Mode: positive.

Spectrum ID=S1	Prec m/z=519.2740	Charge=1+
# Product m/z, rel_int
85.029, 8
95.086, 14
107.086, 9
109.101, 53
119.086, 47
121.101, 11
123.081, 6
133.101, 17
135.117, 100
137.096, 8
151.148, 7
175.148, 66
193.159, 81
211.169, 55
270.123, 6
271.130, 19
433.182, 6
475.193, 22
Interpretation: Candidate ion formulas, none certain: C32H39O6+ (score 0.67, explains 85%). Assuming C32H39O6+: fragments: 211.169 C13H23O2+, 193.159 C13H21O+, 175.148 C13H19+, 151.148 C11H19+, 137.096 C9H13O+, 135.117 C10H15+, 133.101 C10H13+, 123.081 C8H11O+, 121.101 C9H13+, 119.086 C9H11+, 109.101 C8H13+, 107.086 C8H11+, 95.086 C7H11+, 85.029 C4H5O2+. Elutes at 3.5 min.

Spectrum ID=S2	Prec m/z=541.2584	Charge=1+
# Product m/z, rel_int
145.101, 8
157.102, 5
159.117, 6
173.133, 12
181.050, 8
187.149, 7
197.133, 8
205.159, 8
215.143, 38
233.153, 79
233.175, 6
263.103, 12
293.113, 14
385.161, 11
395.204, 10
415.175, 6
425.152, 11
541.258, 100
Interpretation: Low-mass fragments fit 173.133 C13H17+, 159.117 C12H15+, 157.102 C12H13+, 145.101 C11H13+. Elutes at 3.5 min.

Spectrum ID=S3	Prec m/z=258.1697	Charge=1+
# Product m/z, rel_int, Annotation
93.070, 7, C7H9+
117.070, 35, C9H9+
135.080, 21, C9H11O+
145.065, 37, C10H9O+
147.044, 6, 
149.096, 11, C10H13O+
158.996, 6, 
175.039, 11, 
177.091, 58, C11H13O2+
193.049, 8, 
195.101, 100, C11H15O3+
207.065, 17, 
222.054, 6, 
229.062, 27, 
238.067, 9, 
251.059, 10, 
Interpretation: Likely formula C13H20O4 ([M+NH4]+, ion C13H24NO4+). Elutes at 3.5 min.

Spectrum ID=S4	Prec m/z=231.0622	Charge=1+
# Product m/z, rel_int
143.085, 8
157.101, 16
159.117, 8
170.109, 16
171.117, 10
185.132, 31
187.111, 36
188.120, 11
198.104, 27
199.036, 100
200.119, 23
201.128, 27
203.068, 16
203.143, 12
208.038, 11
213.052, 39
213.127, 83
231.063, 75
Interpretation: Likely formula C11H12O4 ([M+Na]+, ion C11H12NaO4+). Elutes at 3.5 min.

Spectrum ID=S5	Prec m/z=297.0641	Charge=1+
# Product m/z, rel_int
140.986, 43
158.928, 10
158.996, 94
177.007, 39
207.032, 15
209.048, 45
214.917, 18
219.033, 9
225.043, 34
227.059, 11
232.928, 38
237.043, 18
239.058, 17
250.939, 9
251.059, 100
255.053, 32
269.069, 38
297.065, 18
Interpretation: Precursor loses CO to 269.069, C2H2O to 255.053, CH2O2 to 251.059, C2H4O2 to 237.043. Elutes at 3.5 min.

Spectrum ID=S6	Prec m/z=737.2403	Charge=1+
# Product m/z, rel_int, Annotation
137.060, 6, C8H9O2+
173.058, 7, C9H10NaO2+
181.050, 23, C9H9O4+
182.054, 9, 
209.889, 4, 
217.047, 26, C10H10NaO4+
259.059, 8, 
361.087, 8, C25H13O3+
361.183, 4, C15H30NaO8+
398.270, 4, 
460.858, 4, 
479.032, 5, 
687.056, 4, 
737.241, 100, C36H42NaO15+ precursor
Interpretation: Likely formula C36H42O15 ([M+Na]+, ion C36H42NaO15+). Likely class: Lignan glycosides. Elutes at 3.5 min.

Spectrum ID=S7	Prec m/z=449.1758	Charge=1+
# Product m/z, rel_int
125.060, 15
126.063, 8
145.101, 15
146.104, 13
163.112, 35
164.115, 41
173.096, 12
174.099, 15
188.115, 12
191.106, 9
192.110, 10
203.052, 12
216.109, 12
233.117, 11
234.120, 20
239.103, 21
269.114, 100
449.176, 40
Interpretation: Low-mass fragments fit 163.112 C11H15O+, 125.060 C7H9O2+. Elutes at 3.6 min.

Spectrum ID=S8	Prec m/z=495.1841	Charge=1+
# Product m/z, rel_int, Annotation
119.049, 25, C8H7O+
119.086, 13, C9H11+
173.096, 17, C12H13O+
173.133, 18, C13H17+
185.132, 14, C14H17+
187.112, 26, C13H15O+
187.148, 17, C14H19+
203.144, 19, C14H19O+
213.127, 19, C15H17O+
215.143, 38, C15H19O+
225.050, 18, 
231.138, 31, C15H19O2+
245.062, 14, C8H14NaO7+
247.133, 31, C15H19O3+
249.148, 17, C15H21O3+
289.052, 100, C9H14NaO9+
451.191, 16, 
495.182, 61, C22H32NaO11+ precursor
Interpretation: Best ion formula, uncertain: C22H32NaO11+. A better scan would help confirm this. Elutes at 3.6 min.

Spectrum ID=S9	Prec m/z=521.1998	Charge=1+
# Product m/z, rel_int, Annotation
85.029, 7, C4H5O2+
95.086, 7, C7H11+
105.070, 5, C8H9+
107.086, 7, C8H11+
119.086, 6, C9H11+
127.039, 5, C6H7O3+
160.121, 6, 
161.132, 8, C12H17+
173.133, 6, C13H17+
177.055, 5, C10H9O3+
183.065, 6, C9H11O4+
201.164, 7, C15H21+
202.167, 13, 
219.174, 5, C15H23O+
220.177, 10, 
435.199, 9, C21H32NaO8+
477.208, 42, 
521.200, 100, C24H34NaO11+ precursor
Interpretation: Best ion formula, uncertain: C24H34NaO11+. A better scan would help confirm this. Elutes at 3.6 min.

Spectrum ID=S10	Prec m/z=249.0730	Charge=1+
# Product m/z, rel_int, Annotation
199.036, 61, 
203.068, 11, C10H12NaO3+
213.052, 12, 
213.128, 6, 
231.063, 100, C11H12NaO4+
231.137, 5, 
249.073, 20, C11H14NaO5+ precursor
Interpretation: [M+Na]+ of C11H14O5; best candidate, uncertain: Genipin, COC(=O)C1=COC(O)C2C(CO)=CCC12. Likely class: Prenol lipids. Elutes at 3.6 min.
Ranked candidates for C11H14O5 [M+Na]+: Genipin, COC(=O)C1=COC(O)C2C(CO)=CCC12: 0.58 | COC(=O)C1=C2CCC(C)=C2C(O)OC1O: 0.07 | not listed: 0.35

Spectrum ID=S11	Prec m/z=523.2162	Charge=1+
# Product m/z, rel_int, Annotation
91.055, 3, C7H7+
105.070, 3, C8H9+
119.086, 2, C9H11+
163.075, 23, C10H11O2+
181.049, 9, C9H9O4+
239.106, 2, C16H15O2+
257.152, 2, C15H22NaO2+
297.111, 6, C16H18NaO4+
299.133, 11, 
309.901, 2, 
343.098, 7, 
419.204, 5, C21H32NaO7+
437.215, 7, C21H34NaO8+
461.214, 10, C23H34NaO8+
479.225, 23, C23H36NaO9+
487.195, 4, 
505.203, 29, C24H34NaO10+
523.215, 100, C24H36NaO11+ precursor
Interpretation: Best ion formula, uncertain: C24H36NaO11+. Elutes at 3.6 min.

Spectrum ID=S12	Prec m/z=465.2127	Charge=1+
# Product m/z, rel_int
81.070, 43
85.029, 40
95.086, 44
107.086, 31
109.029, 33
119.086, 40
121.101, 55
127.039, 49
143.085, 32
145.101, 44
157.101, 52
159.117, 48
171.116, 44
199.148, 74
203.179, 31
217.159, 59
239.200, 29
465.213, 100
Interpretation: Candidate ion formulas, none certain: C25H29N4O5+ (score 0.51, explains 95%); C24H33O9+ (score 0.12, explains 86%). Top candidate: [M+H]+ of C25H28N4O5. Assuming C25H29N4O5+: main product ions: 217.159 C15H21O+, 203.179 C15H23+, 199.148 C15H19+, 171.116 C13H15+, 159.117 C12H15+, 157.101 C12H13+, 145.101 C11H13+, 143.085 C11H11+, 127.039 C6H7O3+, 121.101 C9H13+, 119.086 C9H11+, 109.029 C6H5O2+, 107.086 C8H11+, 95.086 C7H11+, 85.029 C4H5O2+, 81.070 C6H9+. Elutes at 3.7 min.

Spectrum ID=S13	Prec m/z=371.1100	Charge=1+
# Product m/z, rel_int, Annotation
105.070, 9, C8H9+
131.049, 9, C9H7O+
133.065, 18, C9H9O+
149.060, 15, C9H9O2+
157.065, 14, C11H9O+
161.060, 14, C10H9O2+
163.075, 17, C10H11O2+
167.070, 72, C9H11O3+
173.060, 19, C11H9O2+
177.055, 31, C10H9O3+
185.059, 9, C12H9O2+
191.070, 71, C11H11O3+
193.086, 24, C11H13O3+
195.065, 8, C10H11O4+
202.060, 100, C10H11NaO3+•
203.068, 33, C10H12NaO3+
217.086, 29, C13H13O3+
321.112, 10, 
Interpretation: Best ion formula, uncertain: C18H20NaO7+. Elutes at 3.7 min.
Ranked candidates for C18H20O7 [M+Na]+: COc1cc(C=CCO)ccc1OC(O)C(O)c1ccc(O)c(O)c1 (in silico): 0.12 | not listed: 0.88

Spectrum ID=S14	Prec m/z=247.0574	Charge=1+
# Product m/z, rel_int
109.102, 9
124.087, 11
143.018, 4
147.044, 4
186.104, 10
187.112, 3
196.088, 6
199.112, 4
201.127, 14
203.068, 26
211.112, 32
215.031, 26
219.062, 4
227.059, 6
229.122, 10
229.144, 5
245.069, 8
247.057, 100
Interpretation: Likely formula C11H12O5 ([M+Na]+, ion C11H12NaO5+). Elutes at 3.7 min.

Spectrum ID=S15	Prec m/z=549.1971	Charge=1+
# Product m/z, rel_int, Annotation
85.029, 19, C4H5O2+
167.070, 100, C9H11O3+
191.070, 52, C11H11O3+
193.086, 27, C11H13O3+
215.070, 16, C13H11O3+
217.085, 37, C13H13O3+
279.101, 24, C18H15O3+
289.086, 13, C19H13O3+
291.100, 21, 
305.080, 36, 
307.097, 22, C19H15O4+
319.096, 39, 
321.113, 15, C20H17O4+
337.107, 51, C20H17O5+
339.122, 41, C20H19O5+
351.122, 53, C21H19O5+
357.133, 30, C20H21O6+
369.133, 35, C21H21O6+
Interpretation: Tentatively COc1cc(C2Oc3c(OC)cc(C=CC=O)cc3C2COC2OC(CO)C(O)C(O)C2O)cc(OC)c1O or a related isomer (C27H32O12, [M+H]+). Likely class: 2-arylbenzofuran flavonoids. Elutes at 3.7 min.
Ranked candidates for C27H32O12 [M+H]+: COc1cc(C2Oc3c(OC)cc(C=CC=O)cc3C2COC2OC(CO)C(O)C(O)C2O)cc(OC)c1O: 0.29 | not listed: 0.71

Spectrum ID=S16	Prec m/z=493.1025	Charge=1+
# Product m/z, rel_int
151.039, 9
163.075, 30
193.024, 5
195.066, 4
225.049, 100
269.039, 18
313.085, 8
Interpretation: Low-mass fragments fit 151.039 C8H7O3+. Elutes at 3.7 min.

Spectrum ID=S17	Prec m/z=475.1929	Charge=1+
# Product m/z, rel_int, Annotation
123.044, 5, C7H7O2+
133.029, 3, C8H5O2+
133.101, 3, C10H13+
134.104, 3, 
151.039, 5, C8H7O3+
163.039, 18, C9H7O3+
213.127, 16, C15H17O+
231.064, 2, C11H12NaO4+
231.137, 3, C13H20NaO2+
253.121, 6, C15H18NaO2+
281.089, 2, 
307.236, 2, 
312.133, 4, C17H21NaO4+•
313.071, 5, 
313.141, 14, C17H22NaO4+
414.052, 2, 
415.173, 27, C21H28NaO7+
475.193, 100, C23H32NaO9+ precursor
Interpretation: Likely formula C23H32O9 ([M+Na]+, ion C23H32NaO9+). Elutes at 3.7 min.

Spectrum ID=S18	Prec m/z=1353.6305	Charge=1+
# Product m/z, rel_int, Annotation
83.050, 58, C5H7O+
85.029, 100, C4H5O2+
95.050, 19, C6H7O+
95.086, 24, C7H11+
97.029, 80, C5H5O2+
111.044, 82, C6H7O2+
115.039, 46, C5H7O3+
129.055, 47, C6H9O3+
145.101, 25, C11H13+
187.148, 67, C14H19+
201.164, 45, C15H21+
203.143, 50, C14H19O+
225.076, 38, C11H13O5+
239.091, 20, C12H15O5+
243.087, 20, C11H15O6+
279.107, 30, C11H19O8+
449.304, 25, C30H41O3+
467.315, 27, C30H43O4+
Interpretation: Best ion formula, uncertain: C63H101O31+. Elutes at 3.8 min.

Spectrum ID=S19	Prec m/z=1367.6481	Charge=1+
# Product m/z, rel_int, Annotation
83.050, 63, C5H7O+
85.029, 100, C4H5O2+
95.050, 19, C6H7O+
97.029, 48, C5H5O2+
111.044, 81, C6H7O2+
115.039, 19, C5H7O3+
129.055, 54, C6H9O3+
145.101, 22, C11H13+
187.148, 50, C14H19+
199.148, 19, C15H19+
201.164, 39, C15H21+
203.143, 44, C14H19O+
225.076, 31, C11H13O5+
239.091, 27, C12H15O5+
279.108, 22, C11H19O8+
293.123, 22, C12H21O8+
449.305, 22, C30H41O3+
467.316, 20, C30H43O4+
Interpretation: Best ion formula, uncertain: C64H103O31+. Elutes at 3.8 min.

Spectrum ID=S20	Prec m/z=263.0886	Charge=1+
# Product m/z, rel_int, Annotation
199.036, 59, 
203.068, 9, C10H12NaO3+
213.052, 12, 
231.062, 100, C11H12NaO4+
245.078, 5, C12H14NaO4+
263.089, 8, C12H16NaO5+ precursor
Interpretation: Best ion formula, uncertain: C12H16NaO5+. Possibly formed in the source. Elutes at 3.8 min.

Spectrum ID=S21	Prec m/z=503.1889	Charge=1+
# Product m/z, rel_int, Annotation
199.036, 24, C10H8NaO3+
213.052, 5, C11H10NaO3+
231.063, 100, C11H12NaO4+
263.089, 13, C12H16NaO5+
Interpretation: Best ion formula, uncertain: C24H32NaO10+. Elutes at 3.8 min.

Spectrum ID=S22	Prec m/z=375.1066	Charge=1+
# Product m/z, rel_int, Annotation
83.050, 10, C5H7O+
97.029, 18, C5H5O2+
111.044, 11, C6H7O2+
123.044, 31, C7H7O2+
139.039, 6, C7H7O3+
140.047, 5, 
169.049, 6, C8H9O4+
170.057, 13, C8H10O4+•
173.024, 8, 
183.065, 100, C9H11O4+
205.049, 26, C11H9O4+
227.070, 6, C14H11O3+
251.034, 51, 
255.065, 16, C15H11O4+
279.028, 22, 
283.059, 17, 
311.054, 11, 
343.080, 24, 
Interpretation: Likely formula C19H18O8 ([M+H]+, ion C19H19O8+). Elutes at 3.8 min.

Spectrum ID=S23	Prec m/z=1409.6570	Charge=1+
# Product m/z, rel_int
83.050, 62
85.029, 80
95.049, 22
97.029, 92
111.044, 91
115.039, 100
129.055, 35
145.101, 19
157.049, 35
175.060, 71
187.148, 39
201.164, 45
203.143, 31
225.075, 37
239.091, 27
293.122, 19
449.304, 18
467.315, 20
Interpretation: Low-mass fragments fit 157.049 C7H9O4+, 145.101 C11H13+, 129.055 C6H9O3+, 115.039 C5H7O3+, 111.044 C6H7O2+, 97.029 C5H5O2+, 95.049 C6H7O+, 85.029 C4H5O2+, 83.050 C5H7O+. Elutes at 3.9 min.

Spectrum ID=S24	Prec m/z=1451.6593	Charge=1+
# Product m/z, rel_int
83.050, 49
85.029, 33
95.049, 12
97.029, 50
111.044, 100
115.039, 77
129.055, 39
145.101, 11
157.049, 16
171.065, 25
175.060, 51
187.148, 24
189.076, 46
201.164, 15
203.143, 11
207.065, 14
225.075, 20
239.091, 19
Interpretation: Low-mass fragments fit 145.101 C11H13+, 129.055 C6H9O3+, 115.039 C5H7O3+, 111.044 C6H7O2+, 97.029 C5H5O2+, 95.049 C6H7O+, 85.029 C4H5O2+, 83.050 C5H7O+. Elutes at 3.9 min.

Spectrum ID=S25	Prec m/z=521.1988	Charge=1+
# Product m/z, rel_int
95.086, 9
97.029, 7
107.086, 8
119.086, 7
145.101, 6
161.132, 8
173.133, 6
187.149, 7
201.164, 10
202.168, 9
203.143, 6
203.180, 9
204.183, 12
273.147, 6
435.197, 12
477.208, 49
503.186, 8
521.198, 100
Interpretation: Best ion formula, uncertain: C24H34NaO11+. A better scan would help confirm this. Elutes at 4.0 min.

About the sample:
Sample origin: Stachytarpheta cayennensis
Instrument: Q Exactive
Method: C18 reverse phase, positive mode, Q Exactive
Latitude and longitude as deposited: 21.62 N, 158.01 W
Material: plant
Extract: methanol-water (4:1)
Project: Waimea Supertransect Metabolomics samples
